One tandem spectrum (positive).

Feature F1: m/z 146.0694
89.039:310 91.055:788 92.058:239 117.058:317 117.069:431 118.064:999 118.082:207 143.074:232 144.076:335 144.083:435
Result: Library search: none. No formula scored well. Elutes at 6.1 min.
